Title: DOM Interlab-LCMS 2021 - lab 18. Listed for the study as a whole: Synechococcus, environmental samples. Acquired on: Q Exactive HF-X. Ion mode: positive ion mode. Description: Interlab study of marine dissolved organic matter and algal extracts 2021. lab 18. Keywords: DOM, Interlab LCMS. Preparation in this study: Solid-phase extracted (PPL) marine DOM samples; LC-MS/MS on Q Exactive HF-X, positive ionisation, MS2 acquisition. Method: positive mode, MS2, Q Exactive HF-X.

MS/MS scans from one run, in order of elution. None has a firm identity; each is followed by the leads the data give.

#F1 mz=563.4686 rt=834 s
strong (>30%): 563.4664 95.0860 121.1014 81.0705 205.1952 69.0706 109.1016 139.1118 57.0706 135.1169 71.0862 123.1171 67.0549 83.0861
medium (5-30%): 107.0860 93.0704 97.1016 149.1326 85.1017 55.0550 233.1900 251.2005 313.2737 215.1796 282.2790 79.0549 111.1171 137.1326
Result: Tentative composition C35H63O5+. Estimated probability 0.71.
Peak formulas, by exact mass: 55.0550 C4H7+; 57.0706 C4H9+; 67.0549 C5H7+; 69.0706 C5H9+; 71.0862 C5H11+; 79.0549 C6H7+; 81.0705 C6H9+; 83.0861 C6H11+; 85.1017 C6H13+; 93.0704 C7H9+; 95.0860 C7H11+; 97.1016 C7H13+; 107.0860 C8H11+; 109.1016 C8H13+; 111.1171 C8H15+; 121.1014 C9H13+; 123.1171 C9H15+; 135.1169 C10H15+; 137.1326 C10H17+; 139.1118 C9H15O+; 149.1326 C11H17+; 205.1952 C15H25+; 215.1796 C16H23+; 233.1900 C16H25O+; 251.2005 C16H27O2+; 313.2737 C19H37O3+; 563.4664 precursor

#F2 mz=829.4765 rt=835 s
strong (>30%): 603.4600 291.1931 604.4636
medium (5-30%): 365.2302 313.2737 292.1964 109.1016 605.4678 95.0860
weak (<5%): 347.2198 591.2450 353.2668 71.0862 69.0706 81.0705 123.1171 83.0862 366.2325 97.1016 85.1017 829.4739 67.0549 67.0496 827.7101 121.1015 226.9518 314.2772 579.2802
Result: By mass alone: 109.1016 C8H13+, 95.0860 C7H11+. No confident formula. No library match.

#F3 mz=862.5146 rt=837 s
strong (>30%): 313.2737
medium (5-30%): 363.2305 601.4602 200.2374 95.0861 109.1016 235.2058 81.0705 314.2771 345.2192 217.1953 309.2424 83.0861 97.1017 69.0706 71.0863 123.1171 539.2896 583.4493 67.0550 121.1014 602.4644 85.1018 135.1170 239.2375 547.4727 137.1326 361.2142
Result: By mass alone: 137.1326 C10H17+, 135.1170 C10H15+, 123.1171 C9H15+, 121.1014 C9H13+, 109.1016 C8H13+, 97.1017 C7H13+, 95.0861 C7H11+, 85.1018 C6H13+, 83.0861 C6H11+, 81.0705 C6H9+, 71.0863 C5H11+, 69.0706 C5H9+, 67.0550 C5H7+. No confident formula. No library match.

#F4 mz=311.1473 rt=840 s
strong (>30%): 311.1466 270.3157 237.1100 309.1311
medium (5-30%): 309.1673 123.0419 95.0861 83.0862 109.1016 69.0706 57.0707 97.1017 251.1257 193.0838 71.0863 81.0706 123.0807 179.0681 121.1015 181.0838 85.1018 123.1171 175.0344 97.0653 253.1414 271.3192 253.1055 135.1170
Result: Tentative composition C14H24NaO6+. Estimated probability 0.53.
Peak formulas, by exact mass: 57.0707 C4H9+; 69.0706 C5H9+; 71.0863 C5H11+; 81.0706 C6H9+; 83.0862 C6H11+; 85.1018 C6H13+; 95.0861 C7H11+; 97.0653 C6H9O+; 97.1017 C7H13+; 109.1016 C8H13+; 121.1015 C9H13+; 123.0419 C5H8NaO2+; 123.0807 C8H11O+; 123.1171 C9H15+; 135.1170 C10H15+; 179.0681 C8H12NaO3+; 181.0838 C8H14NaO3+; 193.0838 C9H14NaO3+; 237.1100 C11H18NaO4+ loss of C3H6O2; 251.1257 C12H20NaO4+ loss of C2H4O2; 253.1055 C11H18NaO5+ loss of C3H6O; 253.1414 C12H22NaO4+ loss of C2H2O2; 311.1466 precursor

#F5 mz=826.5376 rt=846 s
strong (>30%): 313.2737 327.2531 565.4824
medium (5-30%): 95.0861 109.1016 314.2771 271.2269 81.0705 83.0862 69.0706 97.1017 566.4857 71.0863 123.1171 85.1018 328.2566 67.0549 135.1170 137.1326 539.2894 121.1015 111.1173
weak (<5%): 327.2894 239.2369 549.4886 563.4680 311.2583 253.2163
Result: By mass alone: 137.1326 C10H17+, 135.1170 C10H15+, 123.1171 C9H15+, 121.1015 C9H13+, 111.1173 C8H15+, 109.1016 C8H13+, 97.1017 C7H13+, 95.0861 C7H11+, 85.1018 C6H13+, 83.0862 C6H11+, 81.0705 C6H9+, 71.0863 C5H11+, 69.0706 C5H9+, 67.0549 C5H7+. No confident formula. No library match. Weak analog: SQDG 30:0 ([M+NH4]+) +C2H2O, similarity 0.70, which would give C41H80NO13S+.

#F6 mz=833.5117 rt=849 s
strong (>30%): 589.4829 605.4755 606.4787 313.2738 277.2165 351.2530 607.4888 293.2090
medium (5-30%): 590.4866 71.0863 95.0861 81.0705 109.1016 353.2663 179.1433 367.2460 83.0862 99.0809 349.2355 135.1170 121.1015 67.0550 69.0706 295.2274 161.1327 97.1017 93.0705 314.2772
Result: By mass alone: 161.1327 C12H17+, 135.1170 C10H15+, 121.1015 C9H13+, 109.1016 C8H13+, 99.0809 C6H11O+, 97.1017 C7H13+, 95.0861 C7H11+, 93.0705 C7H9+, 83.0862 C6H11+, 81.0705 C6H9+, 71.0863 C5H11+, 69.0706 C5H9+, 67.0550 C5H7+. No confident formula. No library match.

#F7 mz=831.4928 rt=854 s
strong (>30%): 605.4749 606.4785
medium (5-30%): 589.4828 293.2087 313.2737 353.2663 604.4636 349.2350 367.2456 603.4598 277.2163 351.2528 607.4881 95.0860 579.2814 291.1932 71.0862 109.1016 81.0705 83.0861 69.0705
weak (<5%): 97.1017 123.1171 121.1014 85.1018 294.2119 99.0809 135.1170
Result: By mass alone: 109.1016 C8H13+, 95.0860 C7H11+, 83.0861 C6H11+, 81.0705 C6H9+, 71.0862 C5H11+, 69.0705 C5H9+. No confident formula. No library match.

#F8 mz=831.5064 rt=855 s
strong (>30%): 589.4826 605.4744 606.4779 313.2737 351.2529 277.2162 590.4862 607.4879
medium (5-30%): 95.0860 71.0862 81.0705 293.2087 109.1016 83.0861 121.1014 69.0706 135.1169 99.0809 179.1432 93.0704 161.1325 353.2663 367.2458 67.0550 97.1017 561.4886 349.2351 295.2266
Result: By mass alone: 161.1325 C12H17+, 135.1169 C10H15+, 121.1014 C9H13+, 109.1016 C8H13+, 99.0809 C6H11O+, 97.1017 C7H13+, 95.0860 C7H11+, 93.0704 C7H9+, 83.0861 C6H11+, 81.0705 C6H9+, 71.0862 C5H11+, 69.0706 C5H9+, 67.0550 C5H7+. No confident formula. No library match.

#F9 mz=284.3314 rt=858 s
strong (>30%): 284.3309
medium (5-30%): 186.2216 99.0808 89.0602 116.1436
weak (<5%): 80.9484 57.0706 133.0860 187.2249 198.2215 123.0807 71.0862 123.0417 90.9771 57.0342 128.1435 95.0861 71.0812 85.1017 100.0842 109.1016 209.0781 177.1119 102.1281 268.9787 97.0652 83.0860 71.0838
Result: Tentative composition C19H42N+. Estimated probability 0.76.
Peak formulas, by exact mass: 57.0706 C4H9+; 71.0862 C5H11+; 85.1017 C6H13+; 116.1436 C7H18N+; 128.1435 C8H18N+; 186.2216 C12H28N+ loss of C7H14; 198.2215 C13H28N+ loss of C6H14; 284.3309 precursor

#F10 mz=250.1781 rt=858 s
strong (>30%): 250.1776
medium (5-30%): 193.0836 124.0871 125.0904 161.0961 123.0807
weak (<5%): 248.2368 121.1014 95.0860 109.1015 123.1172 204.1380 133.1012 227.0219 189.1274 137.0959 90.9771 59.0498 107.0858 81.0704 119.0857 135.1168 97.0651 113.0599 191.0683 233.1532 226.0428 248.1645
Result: Composition C13H25NNaO2+; not identified further. This ion alone may not settle the call.

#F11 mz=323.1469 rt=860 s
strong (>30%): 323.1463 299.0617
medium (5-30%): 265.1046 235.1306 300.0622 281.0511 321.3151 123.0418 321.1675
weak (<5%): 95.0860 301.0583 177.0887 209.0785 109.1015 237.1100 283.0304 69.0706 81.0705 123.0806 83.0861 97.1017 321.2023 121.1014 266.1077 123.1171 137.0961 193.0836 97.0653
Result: Neutral losses: C6H10O4 to 177.0887. By mass alone: 123.1171 C9H15+, 121.1014 C9H13+, 109.1015 C8H13+, 97.1017 C7H13+, 97.0653 C6H9O+, 95.0860 C7H11+, 83.0861 C6H11+, 81.0705 C6H9+, 69.0706 C5H9+. No confident formula. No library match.

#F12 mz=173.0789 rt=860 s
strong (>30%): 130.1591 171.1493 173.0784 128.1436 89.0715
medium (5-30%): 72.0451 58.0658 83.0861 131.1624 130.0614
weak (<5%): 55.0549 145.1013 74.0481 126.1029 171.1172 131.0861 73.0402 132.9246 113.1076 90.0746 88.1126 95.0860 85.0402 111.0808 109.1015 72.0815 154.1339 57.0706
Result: Tentative composition C6H14NaO4+. The call may need more than this one scan. Some main peaks are unassigned, so the spectrum may be mixed.

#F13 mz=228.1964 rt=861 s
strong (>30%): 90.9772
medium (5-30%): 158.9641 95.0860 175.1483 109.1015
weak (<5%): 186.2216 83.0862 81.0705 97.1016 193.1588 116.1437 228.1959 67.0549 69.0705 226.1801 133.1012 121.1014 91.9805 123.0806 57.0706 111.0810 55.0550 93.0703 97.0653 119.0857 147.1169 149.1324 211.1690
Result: Composition C13H26NO2+; not identified further. Some main peaks are unassigned, so the spectrum may be mixed.

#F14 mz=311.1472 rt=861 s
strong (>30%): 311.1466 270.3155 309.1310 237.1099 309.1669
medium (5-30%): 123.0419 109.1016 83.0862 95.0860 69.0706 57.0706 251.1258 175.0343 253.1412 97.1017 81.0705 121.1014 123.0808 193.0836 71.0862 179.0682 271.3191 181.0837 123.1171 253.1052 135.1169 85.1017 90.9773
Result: Tentative composition C14H24NaO6+. Estimated probability 0.53.
Peak formulas, by exact mass: 57.0706 C4H9+; 69.0706 C5H9+; 71.0862 C5H11+; 81.0705 C6H9+; 83.0862 C6H11+; 85.1017 C6H13+; 95.0860 C7H11+; 97.1017 C7H13+; 109.1016 C8H13+; 121.1014 C9H13+; 123.0419 C5H8NaO2+; 123.0808 C8H11O+; 123.1171 C9H15+; 135.1169 C10H15+; 179.0682 C8H12NaO3+; 181.0837 C8H14NaO3+; 193.0836 C9H14NaO3+; 237.1099 C11H18NaO4+ loss of C3H6O2; 251.1258 C12H20NaO4+ loss of C2H4O2; 253.1052 C11H18NaO5+ loss of C3H6O; 253.1412 C12H22NaO4+ loss of C2H2O2; 311.1466 precursor

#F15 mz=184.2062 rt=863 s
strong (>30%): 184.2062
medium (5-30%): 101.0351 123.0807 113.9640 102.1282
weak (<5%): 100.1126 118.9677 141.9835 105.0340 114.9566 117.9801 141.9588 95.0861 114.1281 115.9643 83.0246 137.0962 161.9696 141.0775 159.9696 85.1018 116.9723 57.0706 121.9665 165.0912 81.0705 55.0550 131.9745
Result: Tentative composition C12H26N+.
